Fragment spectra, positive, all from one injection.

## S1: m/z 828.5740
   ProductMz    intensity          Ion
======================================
      60.082            3
      71.074            2
      86.097           18    C5H12N+
     104.107            1
     125.000            9   C2H6O4P+
     184.073          100
     185.077            4
     778.538           11 C44H77NO8P+ loss of CH6O2
     779.538            3
Ion formula probably C45H83NO10P+. It comes off at 162 s.

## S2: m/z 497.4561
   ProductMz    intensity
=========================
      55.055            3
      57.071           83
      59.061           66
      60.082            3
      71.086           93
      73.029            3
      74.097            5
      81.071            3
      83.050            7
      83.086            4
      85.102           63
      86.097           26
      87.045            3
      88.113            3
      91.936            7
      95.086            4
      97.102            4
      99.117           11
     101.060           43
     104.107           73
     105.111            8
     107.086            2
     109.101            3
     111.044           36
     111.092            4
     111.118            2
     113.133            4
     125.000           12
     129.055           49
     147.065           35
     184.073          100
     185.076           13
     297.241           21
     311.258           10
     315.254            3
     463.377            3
By mass alone: 111.044 C6H7O2+, 104.107 C5H14NO+, 101.060 C5H9O2+, 99.117 C7H15+, 86.097 C5H12N+, 85.102 C6H13+, 83.050 C5H7O+, 71.086 C5H11+, 59.061 C2H7N2+, 57.071 C4H9+. Possible markers: 104.107 (choline). It comes off at 164 s.

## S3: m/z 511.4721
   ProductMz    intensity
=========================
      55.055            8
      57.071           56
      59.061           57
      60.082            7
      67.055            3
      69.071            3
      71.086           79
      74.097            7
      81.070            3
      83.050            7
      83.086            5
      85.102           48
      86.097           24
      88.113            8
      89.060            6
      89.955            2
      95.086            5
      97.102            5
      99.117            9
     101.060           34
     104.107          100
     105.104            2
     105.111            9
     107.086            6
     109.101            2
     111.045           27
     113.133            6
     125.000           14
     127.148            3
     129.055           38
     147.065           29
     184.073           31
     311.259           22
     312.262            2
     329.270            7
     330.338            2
By mass alone: 113.133 C8H17+, 111.045 C6H7O2+, 107.086 C8H11+, 104.107 C5H14NO+, 101.060 C5H9O2+, 99.117 C7H15+, 97.102 C7H13+, 95.086 C7H11+, 89.060 C4H9O2+, 88.113 C5H14N+, 86.097 C5H12N+, 85.102 C6H13+, 83.086 C6H11+, 83.050 C5H7O+, 74.097 C4H12N+, 71.086 C5H11+, 60.082 C3H10N+, 59.061 C2H7N2+, 57.071 C4H9+, 55.055 C4H7+. Possible markers: 104.107 (choline). It comes off at 164 s.

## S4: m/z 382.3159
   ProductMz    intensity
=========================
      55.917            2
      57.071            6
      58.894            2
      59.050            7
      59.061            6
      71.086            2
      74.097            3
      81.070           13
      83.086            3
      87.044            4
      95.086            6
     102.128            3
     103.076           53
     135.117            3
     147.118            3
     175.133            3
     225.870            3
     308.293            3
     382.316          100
By mass alone: 147.118 C11H15+, 135.117 C10H15+, 103.076 C5H11O2+, 102.128 C6H16N+, 95.086 C7H11+, 87.044 C4H7O2+, 83.086 C6H11+, 81.070 C6H9+, 74.097 C4H12N+, 59.061 C2H7N2+, 59.050 C3H7O+, 57.071 C4H9+. It comes off at 168 s.

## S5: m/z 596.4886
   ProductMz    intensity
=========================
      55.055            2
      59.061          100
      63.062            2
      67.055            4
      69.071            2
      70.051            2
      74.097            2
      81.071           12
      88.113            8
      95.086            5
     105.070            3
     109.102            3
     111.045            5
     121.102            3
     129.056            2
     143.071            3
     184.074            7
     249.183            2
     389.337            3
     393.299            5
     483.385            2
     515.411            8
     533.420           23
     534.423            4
By mass alone: 88.113 C5H14N+, 81.071 C6H9+, 59.061 C2H7N2+. It comes off at 170 s.

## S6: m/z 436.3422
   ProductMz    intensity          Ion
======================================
      57.071            8      C4H9+
      59.061            3
      71.086           18     C5H11+
     113.133            2
     149.023          100    C8H5O3+
     150.027            5
     167.034           15    C8H7O4+
     279.159            5  C16H23O4+
C26H46NO4+; most likely C26H42O4 as [M+NH4]+. No structure assigned. It comes off at 171 s.
Candidates for C26H42O4 [M+NH4]+, with the chance of each: Dinonyl phthalate, CCCCCCCCCOC(=O)c1ccccc1C(=O)OCCCCCCCCC: 0.11 | Octyl decyl phthalate, CCCCCCCCCCOC(=O)c1ccccc1C(=O)OCCCCCCCC: 0.05 | 1-O-heptyl 2-O-undecyl benzene-1,2-dicarboxylate, CCCCCCCCCCCOC(=O)c1ccccc1C(=O)OCCCCCCC: 0.04 | bis(2-ethylheptyl) benzene-1,2-dicarboxylate, CCCCCC(CC)COC(=O)c1ccccc1C(=O)OCC(CC)CCCCC: 0.03 | something else: 0.77

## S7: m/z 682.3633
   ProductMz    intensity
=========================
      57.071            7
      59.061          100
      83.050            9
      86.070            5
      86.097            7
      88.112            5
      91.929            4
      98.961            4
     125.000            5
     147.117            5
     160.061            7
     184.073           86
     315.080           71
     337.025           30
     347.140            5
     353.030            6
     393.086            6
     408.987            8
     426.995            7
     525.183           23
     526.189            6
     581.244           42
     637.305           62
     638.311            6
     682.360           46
By mass alone: 147.117 C11H15+, 88.112 C5H14N+, 86.097 C5H12N+, 83.050 C5H7O+, 59.061 C2H7N2+, 57.071 C4H9+. It comes off at 171 s.

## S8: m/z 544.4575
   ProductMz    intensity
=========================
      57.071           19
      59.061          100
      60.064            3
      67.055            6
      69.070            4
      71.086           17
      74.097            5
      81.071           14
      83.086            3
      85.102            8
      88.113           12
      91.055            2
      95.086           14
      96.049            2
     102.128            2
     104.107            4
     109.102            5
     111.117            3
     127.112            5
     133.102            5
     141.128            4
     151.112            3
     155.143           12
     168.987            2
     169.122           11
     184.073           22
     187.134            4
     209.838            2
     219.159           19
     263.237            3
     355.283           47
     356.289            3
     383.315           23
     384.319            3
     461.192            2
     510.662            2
Ion formula C31H62NO6+; adduct and structure open. A better scan would help confirm this. It comes off at 172 s.

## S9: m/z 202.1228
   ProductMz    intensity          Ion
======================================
     102.092            1
     145.088            1
     173.084            2
     174.091           43 C11H12NO+ loss of C2H4
     175.095            3
     202.123          100 C13H16NO+ (precursor)
[M+H]+ of C13H15NO; best candidate, uncertain: 6-ethoxy-2,4-dimethylquinoline, CCOc1ccc2nc(C)cc(C)c2c1. It comes off at 172 s.
Candidates for C13H15NO [M+H]+, with the chance of each: 6-ethoxy-2,4-dimethylquinoline, CCOc1ccc2nc(C)cc(C)c2c1: 0.67 | something else: 0.33

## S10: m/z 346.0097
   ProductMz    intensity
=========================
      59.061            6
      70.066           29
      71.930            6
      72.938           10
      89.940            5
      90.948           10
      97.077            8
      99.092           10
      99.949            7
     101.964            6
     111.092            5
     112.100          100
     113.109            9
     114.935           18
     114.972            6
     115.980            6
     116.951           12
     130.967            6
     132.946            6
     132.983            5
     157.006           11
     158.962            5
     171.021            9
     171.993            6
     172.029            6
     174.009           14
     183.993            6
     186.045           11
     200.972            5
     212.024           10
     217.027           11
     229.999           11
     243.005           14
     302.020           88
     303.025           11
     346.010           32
Reads as iron adduct ion (FeC10H14N2O8+). It comes off at 173 s.

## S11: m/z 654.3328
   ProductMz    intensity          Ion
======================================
      54.894            2
      57.071           13      C4H9+
      59.061           69
      74.097            2
      80.010            2
      81.070            4
      83.045            3
      83.050           21     C5H7O+
      88.113            4
      95.086            3
     108.923            2
     142.828            2
     147.116           18
     160.060            6
     184.074           13
     286.122            3
     293.098            5   C22H13O+
     315.082            3
     337.024           47 C11H15O8P2+
     393.086           23 C15H23O8P2+
     469.118            3
     525.181           47 C25H35O8P2+
     526.185            3
     581.242           67 C29H43O8P2+ loss of C4H11N
     582.246           13
     587.315            3
     637.306          100 C33H51O8P2+ loss of NH3
     638.308           24
     646.875            3
[M+NH4]+ of C33H50O8P2; best candidate, uncertain: CC(C)(C)c1ccc(OP2(=O)OCC3(CO2)COP(=O)(Oc2ccc(C(C)(C)C)cc2C(C)(C)C)OC3)c(C(C)(C)C)c1. It comes off at 173 s.
Candidates for C33H50O8P2 [M+NH4]+, with the chance of each: CC(C)(C)c1ccc(OP2(=O)OCC3(CO2)COP(=O)(Oc2ccc(C(C)(C)C)cc2C(C)(C)C)OC3)c(C(C)(C)C)c1: 0.56 | something else: 0.44

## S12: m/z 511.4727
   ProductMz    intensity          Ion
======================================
      55.055            6      C4H7+
      57.071           59      C4H9+
      59.061          100
      67.055            2
      69.071            2
      71.086           81     C5H11+
      73.029            3
      74.097            2
      81.070            2
      83.050            7     C5H7O+
      83.086            2
      85.102           52     C6H13+
      86.097            4
      86.105            2
      88.113            6
      93.071            2
      95.086            3
      97.101            2
      99.117            6     C7H15+
     101.060           33    C5H9O2+
     104.107           17
     111.044           30    C6H7O2+
     113.133            8     C8H17+
     124.999            2
     127.148            2
     129.055           39    C6H9O3+
     133.086            2
     147.065           26   C6H11O4+
     169.123            6  C10H17O2+
     183.211            2
     184.074           15
     311.258           22  C19H35O3+
     329.270            3
     348.419            2
     390.856            2
     450.980            2
Ion formula C32H63O4+; adduct and structure open. It comes off at 174 s.

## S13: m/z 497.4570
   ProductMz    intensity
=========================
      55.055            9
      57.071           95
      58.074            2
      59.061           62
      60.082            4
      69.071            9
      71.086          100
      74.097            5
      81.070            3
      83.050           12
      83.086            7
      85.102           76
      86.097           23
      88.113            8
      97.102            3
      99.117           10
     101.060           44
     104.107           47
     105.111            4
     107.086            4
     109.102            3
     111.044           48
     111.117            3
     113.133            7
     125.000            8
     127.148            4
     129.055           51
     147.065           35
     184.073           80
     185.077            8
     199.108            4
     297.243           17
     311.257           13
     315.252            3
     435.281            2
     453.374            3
By mass alone: 113.133 C8H17+, 104.107 C5H14NO+, 101.060 C5H9O2+, 99.117 C7H15+, 88.113 C5H14N+, 86.097 C5H12N+, 85.102 C6H13+, 83.086 C6H11+, 83.050 C5H7O+, 71.086 C5H11+, 69.071 C5H9+, 59.061 C2H7N2+, 57.071 C4H9+, 55.055 C4H7+. Possible markers: 104.107 (choline). It comes off at 174 s.

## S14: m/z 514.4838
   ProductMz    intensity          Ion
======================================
      55.055            9      C4H7+
      57.071           72      C4H9+
      59.061          100
      69.071            5      C5H9+
      71.086           99     C5H11+
      71.966            2
      72.090            2
      74.097           15
      81.071            3
      83.050            3
      83.086            4     C6H11+
      85.102           71     C6H13+
      86.097            2
      88.113            9
      95.086            4     C7H11+
      97.102            4
      99.118           10     C7H15+
     101.060           45    C5H9O2+
     111.044           42    C6H7O2+
     112.048            2
     113.133            4     C8H17+
     127.149            2
     129.055           49    C6H9O3+
     147.065           36   C6H11O4+
     184.074            3
     229.003            2
     297.242           24
     311.259           24
     312.259            2
     315.253           12  C18H35O4+
     329.269            9  C19H37O4+
     443.393            2
     497.392            3
     497.455           20
     498.464            3
     512.888            2
C31H64NO4+; most likely C31H60O4 as [M+NH4]+. No structure assigned. It comes off at 175 s.
Candidates for C31H60O4 [M+NH4]+, with the chance of each: 1-O-dodecyl 6-O-tridecyl hexanedioate, CCCCCCCCCCCCCOC(=O)CCCCC(=O)OCCCCCCCCCCCC: 0.11 | CC(C)CCCCCCCCCCOC(=O)CCCCC(=O)OCCCCCCCCCC(C)C (in silico): 0.04 | something else: 0.85

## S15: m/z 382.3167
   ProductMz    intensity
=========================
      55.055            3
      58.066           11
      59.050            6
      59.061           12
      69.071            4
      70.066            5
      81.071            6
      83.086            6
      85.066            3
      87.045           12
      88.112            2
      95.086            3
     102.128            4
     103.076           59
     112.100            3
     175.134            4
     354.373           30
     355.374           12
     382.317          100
By mass alone: 103.076 C5H11O2+, 102.128 C6H16N+, 95.086 C7H11+, 87.045 C4H7O2+, 83.086 C6H11+, 81.071 C6H9+, 70.066 C4H8N+, 69.071 C5H9+, 59.061 C2H7N2+, 59.050 C3H7O+, 58.066 C3H8N+. It comes off at 177 s.

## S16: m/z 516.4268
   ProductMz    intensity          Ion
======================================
      57.071           47      C4H9+
      58.074            2
      59.012            1
      59.061          100
      67.055            8      C5H7+
      71.086           23     C5H11+
      72.090            3
      74.097            8
      81.071           12      C6H9+
      83.086            4
      85.102           16     C6H13+
      88.113            4
      95.086           16     C7H11+
      96.089            2
     101.060            5    C5H9O2+
     102.129            3
     107.086            4
     109.102           12     C8H13+
     111.045            4
     127.112           24    C8H15O+
     129.055            4
     147.066            3
     155.144            4   C10H19O+
     298.248            3
     311.783            2
     327.253           35  C19H35O4+
     327.284            2
     328.254            2
     355.284           66  C21H39O4+
     356.291           10
     380.696            2
     381.667            2
     407.048            2
     407.103            2
Ion formula C29H58NO6+; adduct and structure open. It comes off at 180 s.

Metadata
Species: Homo sapiens
Material: plasma
Extract: chloroform/methanol (2:1)
Title: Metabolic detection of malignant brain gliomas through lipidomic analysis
